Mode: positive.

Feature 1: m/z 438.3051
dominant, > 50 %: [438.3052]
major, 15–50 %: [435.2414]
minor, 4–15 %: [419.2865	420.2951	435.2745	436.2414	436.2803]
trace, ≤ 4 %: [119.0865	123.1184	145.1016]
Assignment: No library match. No confident formula. Mass differences fit H2O to 420.2951. Fragments with one fitting formula: 145.1016 C11H13+, 119.0865 C9H11+. RT 264 s.

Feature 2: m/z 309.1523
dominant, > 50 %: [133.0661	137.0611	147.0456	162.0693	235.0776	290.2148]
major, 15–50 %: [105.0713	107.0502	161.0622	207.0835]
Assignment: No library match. No confident formula. RT 265 s.

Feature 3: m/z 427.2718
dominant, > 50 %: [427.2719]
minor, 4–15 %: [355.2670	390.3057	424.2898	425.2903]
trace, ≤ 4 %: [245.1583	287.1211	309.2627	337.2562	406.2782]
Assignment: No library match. No confident formula. RT 266 s.

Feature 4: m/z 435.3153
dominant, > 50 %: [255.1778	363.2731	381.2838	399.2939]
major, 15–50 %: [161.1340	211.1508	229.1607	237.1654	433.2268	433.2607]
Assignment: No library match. No confident formula. Mass differences fit 2 H2O to 399.2939, 3 H2O to 381.2838. RT 270 s.

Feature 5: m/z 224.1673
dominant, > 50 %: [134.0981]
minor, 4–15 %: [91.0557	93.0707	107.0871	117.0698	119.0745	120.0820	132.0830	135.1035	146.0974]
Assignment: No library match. No confident formula. Fragments with one fitting formula: 93.0707 C7H9+. RT 272 s.

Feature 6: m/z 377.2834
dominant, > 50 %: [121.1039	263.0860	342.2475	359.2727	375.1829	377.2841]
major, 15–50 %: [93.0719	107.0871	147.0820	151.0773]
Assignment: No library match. No confident formula. Mass differences fit H2O to 359.2727. RT 273 s.

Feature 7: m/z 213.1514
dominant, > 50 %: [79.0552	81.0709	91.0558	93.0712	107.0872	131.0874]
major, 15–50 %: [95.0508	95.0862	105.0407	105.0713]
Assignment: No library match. No confident formula. RT 278 s.

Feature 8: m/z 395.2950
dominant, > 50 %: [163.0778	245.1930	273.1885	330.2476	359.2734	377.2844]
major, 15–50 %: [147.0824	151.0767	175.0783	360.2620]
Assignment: Ion formula probably C27H39O2+. The call may need more than this one scan. Some main peaks are unassigned, so the spectrum may be mixed. RT 281 s.

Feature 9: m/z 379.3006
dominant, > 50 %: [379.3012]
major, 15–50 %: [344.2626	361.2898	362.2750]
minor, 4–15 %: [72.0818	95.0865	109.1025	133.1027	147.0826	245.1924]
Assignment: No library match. No confident formula. Mass differences fit NH3 to 362.2750, H2O to 361.2898, H2O + NH3 to 344.2626. RT 282 s.

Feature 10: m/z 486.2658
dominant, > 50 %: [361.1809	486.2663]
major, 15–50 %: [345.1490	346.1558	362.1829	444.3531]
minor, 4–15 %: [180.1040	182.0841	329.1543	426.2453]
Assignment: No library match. No confident formula. Mass differences fit C2H4O2 to 426.2453. RT 283 s.

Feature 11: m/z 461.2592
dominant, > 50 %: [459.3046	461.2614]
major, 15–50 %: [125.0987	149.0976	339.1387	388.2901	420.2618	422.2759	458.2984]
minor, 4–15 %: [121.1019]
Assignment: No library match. No confident formula. Fragments with one fitting formula: 121.1019 C9H13+. RT 283 s.

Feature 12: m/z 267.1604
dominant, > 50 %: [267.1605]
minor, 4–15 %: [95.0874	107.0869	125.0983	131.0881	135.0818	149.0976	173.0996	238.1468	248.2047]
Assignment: Composition C15H23O4+; not identified further. RT 284 s.

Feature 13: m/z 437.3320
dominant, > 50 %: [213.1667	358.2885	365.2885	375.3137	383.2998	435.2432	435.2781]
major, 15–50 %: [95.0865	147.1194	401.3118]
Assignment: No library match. No confident formula. Mass differences fit 2 H2O to 401.3118, 3 H2O to 383.2998. RT 286 s.

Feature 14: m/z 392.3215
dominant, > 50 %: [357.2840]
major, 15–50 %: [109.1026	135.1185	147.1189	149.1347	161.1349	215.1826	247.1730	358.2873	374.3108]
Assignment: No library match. No confident formula. Mass differences fit H2O to 374.3108, H2O + NH3 to 357.2840. RT 287 s.

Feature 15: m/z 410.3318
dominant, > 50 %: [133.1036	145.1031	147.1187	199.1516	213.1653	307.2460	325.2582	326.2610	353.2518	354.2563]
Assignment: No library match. No confident formula. RT 288 s.

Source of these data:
Source: Mus musculus
MS platform: impact
Preparation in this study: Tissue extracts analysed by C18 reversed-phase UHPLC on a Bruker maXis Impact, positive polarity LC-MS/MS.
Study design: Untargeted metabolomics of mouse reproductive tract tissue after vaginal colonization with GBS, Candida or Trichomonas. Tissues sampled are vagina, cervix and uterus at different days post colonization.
Material: vagina
Treatment: Trichomonas colonization
Method: C18 RP-UHPLC positive maXis Impact
Keywords: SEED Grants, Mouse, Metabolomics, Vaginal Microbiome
